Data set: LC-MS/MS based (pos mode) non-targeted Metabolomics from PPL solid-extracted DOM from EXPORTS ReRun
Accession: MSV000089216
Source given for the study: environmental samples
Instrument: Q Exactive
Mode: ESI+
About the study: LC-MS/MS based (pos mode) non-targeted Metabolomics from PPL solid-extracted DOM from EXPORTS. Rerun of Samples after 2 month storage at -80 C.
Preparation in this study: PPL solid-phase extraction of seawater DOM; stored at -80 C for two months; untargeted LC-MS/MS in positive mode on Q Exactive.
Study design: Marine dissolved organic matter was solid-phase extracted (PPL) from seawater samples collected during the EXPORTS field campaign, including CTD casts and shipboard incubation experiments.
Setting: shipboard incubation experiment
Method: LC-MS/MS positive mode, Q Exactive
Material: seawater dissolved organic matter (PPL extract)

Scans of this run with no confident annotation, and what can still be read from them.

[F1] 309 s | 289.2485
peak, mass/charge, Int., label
1, 74.097, 999, C4H12N+
2, 100.076, 421, C5H10NO+
3, 271.107, 415, 
4, 114.092, 236, C6H12NO+
5, 243.138, 205, 
6, 57.070, 150, C4H9+
7, 229.121, 149, 
8, 215.105, 143, 
9, 157.101, 139, C12H13+
10, 145.102, 134, C11H13+
11, 159.116, 125, 
12, 187.111, 120, 
13, 225.127, 119, 
14, 197.132, 118, 
15, 183.116, 117, 
16, 201.127, 112, 
17, 173.095, 111, 
18, 243.104, 103, 
19, 183.080, 95, 
20, 131.085, 93, C10H11+
21, 119.085, 90, C9H11+
22, 155.085, 89, 
23, 105.070, 88, C8H9+
24, 216.159, 84, 
25, 169.101, 82, 
26, 201.091, 82, 
27, 197.096, 82, 
28, 171.116, 80, 
29, 215.143, 79, 
30, 143.085, 74, C11H11+
31, 171.080, 72, 
32, 115.075, 71, C6H11O2+
33, 229.085, 69, 
34, 147.080, 68, C10H11O+
35, 185.132, 67, 
36, 271.134, 66, 
-> Best ion formula, uncertain: C15H33N2O3+. (p = 0.66)

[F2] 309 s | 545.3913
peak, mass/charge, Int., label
1, 114.092, 999, C6H12NO+
2, 355.259, 385, 
3, 242.175, 357, 
4, 74.097, 280, C4H12N+
5, 228.159, 120, 
6, 500.331, 87, 
7, 146.117, 84, 
8, 454.324, 80, 
9, 482.322, 76, 
10, 259.203, 72, C13H27N2O3+
11, 372.288, 66, C19H38N3O4+
12, 258.171, 52, C13H24NO4+
13, 75.100, 52, 
14, 473.821, 51, 
15, 95.049, 49, C6H7O+
16, 129.091, 48, C7H13O2+
17, 96.082, 45, C6H10N+
18, 109.065, 45, C7H9O+
19, 209.166, 43, C12H21N2O+
20, 303.320, 43, 
21, 310.793, 41, 
22, 182.081, 40, 
23, 69.070, 37, 
24, 58.029, 36, 
25, 251.029, 35, 
26, 174.169, 35, 
27, 74.996, 32, 
-> Best ion formula, uncertain: C27H53N4O7+. This ion alone may not settle the call. (p = 0.57)

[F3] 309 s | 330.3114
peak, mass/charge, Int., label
1, 114.092, 999, C6H12NO+
2, 74.097, 589, C4H12N+
3, 257.222, 528, 
4, 156.138, 414, C9H18NO+
5, 173.165, 402, C9H21N2O+
6, 218.222, 168, 
7, 115.095, 129, 
8, 57.070, 86, C4H9+
9, 60.081, 68, C3H10N+
10, 155.154, 65, C9H19N2+
11, 170.153, 47, 
12, 205.145, 47, 
13, 303.338, 46, 
14, 107.086, 42, C8H11+
15, 229.162, 41, 
16, 284.132, 40, 
17, 312.164, 39, 
18, 95.049, 38, 
19, 109.064, 37, 
-> Best ion formula, uncertain: C18H40N3O2+. (p = 0.77)

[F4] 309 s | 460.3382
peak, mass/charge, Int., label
1, 228.159, 999, C12H22NO3+
2, 114.092, 615, C6H12NO+
3, 100.076, 344, C5H10NO+
4, 74.097, 257, C4H12N+
5, 115.076, 241, C6H11O2+
6, 387.249, 196, 
7, 355.223, 150, 
8, 132.102, 116, C6H14NO2+
9, 245.186, 83, C12H25N2O3+
10, 111.044, 45, C6H7O2+
11, 227.175, 44, 
12, 69.071, 27, 
13, 96.081, 23, 
14, 57.071, 23, 
15, 55.055, 18, 
16, 223.144, 14, 
17, 73.065, 14, 
18, 256.154, 13, 
19, 143.070, 13, 
20, 224.128, 11, 
21, 196.132, 11, 
22, 129.055, 11, 
23, 57.038, 10, 
24, 97.065, 10, 
-> Best ion formula, uncertain: C23H46N3O6+. (p = 0.55)

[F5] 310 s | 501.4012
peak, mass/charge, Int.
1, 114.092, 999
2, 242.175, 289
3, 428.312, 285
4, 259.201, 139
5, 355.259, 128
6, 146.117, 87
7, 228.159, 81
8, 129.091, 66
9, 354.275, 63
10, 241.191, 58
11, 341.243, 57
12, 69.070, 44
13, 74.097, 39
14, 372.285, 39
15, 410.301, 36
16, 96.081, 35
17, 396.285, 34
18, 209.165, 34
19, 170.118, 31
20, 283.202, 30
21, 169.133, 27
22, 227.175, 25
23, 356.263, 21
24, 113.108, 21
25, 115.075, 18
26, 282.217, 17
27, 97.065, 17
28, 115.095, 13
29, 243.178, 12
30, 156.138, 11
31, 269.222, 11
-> By mass alone: 129.091 C7H13O2+, 114.092 C6H12NO+.

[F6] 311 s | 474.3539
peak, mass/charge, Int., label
1, 74.097, 999, C4H12N+
2, 114.092, 746, C6H12NO+
3, 217.992, 230, 
4, 242.174, 118, 
5, 369.236, 114, 
6, 57.070, 105, C4H9+
7, 228.158, 104, 
8, 329.214, 102, 
9, 224.127, 95, 
10, 115.095, 76, 
11, 256.191, 71, C14H26NO3+
12, 96.081, 63, C6H10N+
13, 328.210, 57, 
14, 69.070, 55, C5H9+
15, 146.117, 53, 
16, 303.349, 48, 
17, 383.257, 41, 
18, 70.057, 36, 
19, 303.314, 35, 
20, 109.064, 30, 
21, 260.987, 28, 
-> Best ion formula, uncertain: C24H48N3O6+. This scan alone may not settle the call. (p = 0.69)

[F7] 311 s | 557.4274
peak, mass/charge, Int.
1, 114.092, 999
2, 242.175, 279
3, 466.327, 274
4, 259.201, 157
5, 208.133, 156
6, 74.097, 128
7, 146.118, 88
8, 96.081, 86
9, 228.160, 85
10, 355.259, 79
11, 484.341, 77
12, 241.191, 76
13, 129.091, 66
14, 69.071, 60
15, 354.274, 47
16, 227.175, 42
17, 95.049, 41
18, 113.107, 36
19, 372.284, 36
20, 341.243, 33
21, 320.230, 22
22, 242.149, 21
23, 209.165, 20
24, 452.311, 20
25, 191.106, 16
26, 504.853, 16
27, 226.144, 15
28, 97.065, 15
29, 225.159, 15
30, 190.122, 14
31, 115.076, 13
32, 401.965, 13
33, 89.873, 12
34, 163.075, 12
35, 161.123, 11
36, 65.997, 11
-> By mass alone: 114.092 C6H12NO+, 96.081 C6H10N+, 74.097 C4H12N+.

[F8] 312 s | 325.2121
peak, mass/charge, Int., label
1, 180.102, 999, C10H14NO2+
2, 152.107, 823, C9H14NO+
3, 162.091, 293, C10H12NO+
4, 96.045, 240, C5H6NO+
5, 114.092, 212, C6H12NO+
6, 84.045, 209, C4H6NO+
7, 146.118, 171, C7H16NO2+
8, 129.091, 117, C7H13O2+
9, 179.118, 112, C10H15N2O+
10, 69.070, 109, C5H9+
11, 325.213, 106, C17H29N2O4+ (precursor)
12, 97.065, 54, C6H9O+
13, 134.096, 48, C9H12N+
14, 79.055, 42, C6H7+
15, 124.112, 33, 
16, 96.081, 28, 
17, 217.848, 26, 
18, 151.123, 22, 
19, 67.055, 18, 
20, 194.118, 16, 
21, 84.081, 16, 
22, 293.187, 15, 
23, 187.112, 13, 
24, 242.175, 12, 
25, 68.050, 12, 
26, 91.055, 11, 
27, 81.071, 11, 
28, 173.097, 11, 
29, 74.097, 11, 
30, 159.081, 10, 
31, 86.097, 10, 
32, 233.118, 10, 
-> C17H29N2O4+; most likely C17H28N2O4 as [M+H]+. No structure assigned. (p = 0.75).
Ranked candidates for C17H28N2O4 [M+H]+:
  0.11 COC(=O)CCCCCNC(=O)CCCCCN1CC=CC1=O (in silico)
  0.89 something else
